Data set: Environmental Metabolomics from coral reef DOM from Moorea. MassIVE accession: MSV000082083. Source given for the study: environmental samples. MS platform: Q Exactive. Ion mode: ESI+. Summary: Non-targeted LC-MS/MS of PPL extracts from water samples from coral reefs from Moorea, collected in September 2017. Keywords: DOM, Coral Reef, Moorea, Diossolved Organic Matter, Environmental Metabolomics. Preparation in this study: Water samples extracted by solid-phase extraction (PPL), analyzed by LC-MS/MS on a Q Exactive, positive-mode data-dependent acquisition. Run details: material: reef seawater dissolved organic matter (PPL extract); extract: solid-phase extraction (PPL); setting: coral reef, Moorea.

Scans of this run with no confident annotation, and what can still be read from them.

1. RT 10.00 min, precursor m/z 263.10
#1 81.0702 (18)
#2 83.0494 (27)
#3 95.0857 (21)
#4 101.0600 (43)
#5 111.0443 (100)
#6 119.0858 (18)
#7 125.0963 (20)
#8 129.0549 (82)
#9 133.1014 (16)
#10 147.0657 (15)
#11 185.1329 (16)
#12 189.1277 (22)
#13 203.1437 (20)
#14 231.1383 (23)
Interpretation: Small ions: 129.0549 C6H9O3+, 125.0963 C8H13O+, 111.0443 C6H7O2+, 101.0600 C5H9O2+, 95.0857 C7H11+, 83.0494 C5H7O+, 81.0702 C6H9+.

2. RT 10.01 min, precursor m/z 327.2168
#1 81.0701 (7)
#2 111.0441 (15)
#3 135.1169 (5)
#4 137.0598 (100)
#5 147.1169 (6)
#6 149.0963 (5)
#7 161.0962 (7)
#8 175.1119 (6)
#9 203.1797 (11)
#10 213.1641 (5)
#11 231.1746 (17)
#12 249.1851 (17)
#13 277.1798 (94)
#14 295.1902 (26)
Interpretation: Small ions: 147.1169 C11H15+, 111.0441 C6H7O2+, 81.0701 C6H9+.

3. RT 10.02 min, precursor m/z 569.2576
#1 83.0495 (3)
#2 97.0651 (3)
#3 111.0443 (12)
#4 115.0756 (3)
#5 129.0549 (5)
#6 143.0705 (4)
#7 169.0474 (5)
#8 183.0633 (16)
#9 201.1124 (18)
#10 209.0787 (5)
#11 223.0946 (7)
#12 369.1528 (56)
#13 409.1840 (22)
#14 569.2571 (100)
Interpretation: Small ions: 143.0705 C7H11O3+, 129.0549 C6H9O3+, 115.0756 C6H11O2+, 111.0443 C6H7O2+, 83.0495 C5H7O+.

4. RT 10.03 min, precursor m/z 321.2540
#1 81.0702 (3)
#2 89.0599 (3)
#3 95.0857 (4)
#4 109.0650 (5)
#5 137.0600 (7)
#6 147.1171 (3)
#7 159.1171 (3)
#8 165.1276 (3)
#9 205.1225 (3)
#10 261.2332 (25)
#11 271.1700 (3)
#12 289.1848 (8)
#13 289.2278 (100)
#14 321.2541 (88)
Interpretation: Small ions: 109.0650 C7H9O+.

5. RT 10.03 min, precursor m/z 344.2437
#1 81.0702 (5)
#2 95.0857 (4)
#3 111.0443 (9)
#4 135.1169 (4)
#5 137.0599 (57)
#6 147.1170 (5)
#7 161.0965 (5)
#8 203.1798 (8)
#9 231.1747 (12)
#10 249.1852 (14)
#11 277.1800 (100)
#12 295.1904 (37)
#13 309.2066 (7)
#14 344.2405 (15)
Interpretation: Small ions: 111.0443 C6H7O2+, 81.0702 C6H9+.

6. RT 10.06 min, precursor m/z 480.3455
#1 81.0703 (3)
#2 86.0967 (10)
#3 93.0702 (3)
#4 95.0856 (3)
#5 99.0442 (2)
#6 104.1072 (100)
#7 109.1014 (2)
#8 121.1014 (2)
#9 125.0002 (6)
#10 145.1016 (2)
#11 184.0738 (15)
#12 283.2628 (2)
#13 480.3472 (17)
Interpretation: Small ions: 104.1072 C5H14NO+, 86.0967 C5H12N+. Commonly read as 104.1072 (choline), though other structures fit. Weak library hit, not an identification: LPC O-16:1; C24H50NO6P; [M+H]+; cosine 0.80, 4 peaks.

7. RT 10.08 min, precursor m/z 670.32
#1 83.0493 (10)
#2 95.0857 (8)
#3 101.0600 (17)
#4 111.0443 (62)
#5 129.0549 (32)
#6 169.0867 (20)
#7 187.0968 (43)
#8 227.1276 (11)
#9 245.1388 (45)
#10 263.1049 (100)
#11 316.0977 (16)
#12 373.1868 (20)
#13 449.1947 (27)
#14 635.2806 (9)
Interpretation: Small ions: 169.0867 C9H13O3+, 129.0549 C6H9O3+, 111.0443 C6H7O2+, 101.0600 C5H9O2+, 95.0857 C7H11+, 83.0493 C5H7O+.

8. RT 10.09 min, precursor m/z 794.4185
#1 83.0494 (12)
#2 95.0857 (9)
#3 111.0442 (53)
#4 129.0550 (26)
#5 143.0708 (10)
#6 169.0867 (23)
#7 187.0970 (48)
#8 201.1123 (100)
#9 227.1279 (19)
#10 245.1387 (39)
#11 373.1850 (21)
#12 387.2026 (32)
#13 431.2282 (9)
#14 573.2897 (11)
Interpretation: Small ions: 169.0867 C9H13O3+, 143.0708 C7H11O3+, 129.0550 C6H9O3+, 111.0442 C6H7O2+, 95.0857 C7H11+, 83.0494 C5H7O+.
